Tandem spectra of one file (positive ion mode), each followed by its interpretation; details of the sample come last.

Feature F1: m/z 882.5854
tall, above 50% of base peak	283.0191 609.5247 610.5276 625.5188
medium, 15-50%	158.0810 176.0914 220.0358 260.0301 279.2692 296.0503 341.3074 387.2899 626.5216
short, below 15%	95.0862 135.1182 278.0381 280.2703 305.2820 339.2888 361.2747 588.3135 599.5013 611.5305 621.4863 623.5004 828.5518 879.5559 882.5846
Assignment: Fragments with one fitting formula: 95.0862 C7H11+. No confident formula. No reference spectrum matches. It comes off at 13.1 min.

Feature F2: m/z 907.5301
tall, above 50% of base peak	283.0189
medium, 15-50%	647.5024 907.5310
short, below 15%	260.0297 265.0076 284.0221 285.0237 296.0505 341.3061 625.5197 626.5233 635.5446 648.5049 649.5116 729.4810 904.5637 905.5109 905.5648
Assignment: Composition C47H81NaO13P+; not identified further. It comes off at 13.1 min.

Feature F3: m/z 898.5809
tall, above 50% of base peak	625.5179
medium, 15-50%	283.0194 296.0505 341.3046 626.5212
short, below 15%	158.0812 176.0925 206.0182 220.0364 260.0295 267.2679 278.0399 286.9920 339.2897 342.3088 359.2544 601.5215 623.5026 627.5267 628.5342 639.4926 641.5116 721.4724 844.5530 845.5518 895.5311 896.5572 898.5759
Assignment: Tentative composition C48H85NO12P+. It comes off at 13.1 min.
Peaks:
- 158.0812 C7H12NO3+
- 176.0925 C7H14NO4+
- 339.2897 C21H39O3+
- 623.5026 C34H72O7P+
- 625.5179 C34H74O7P+
- 641.5116 C34H74O8P+
- 844.5530 C48H79NO9P+
- 898.5759 C48H85NO12P+ (precursor)

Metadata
Source given for the study: food metagenome
Acquired on: maXis
Preparation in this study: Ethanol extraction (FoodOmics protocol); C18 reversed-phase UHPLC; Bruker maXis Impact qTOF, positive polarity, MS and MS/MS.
Material: beef
Extract: ethanol
Method: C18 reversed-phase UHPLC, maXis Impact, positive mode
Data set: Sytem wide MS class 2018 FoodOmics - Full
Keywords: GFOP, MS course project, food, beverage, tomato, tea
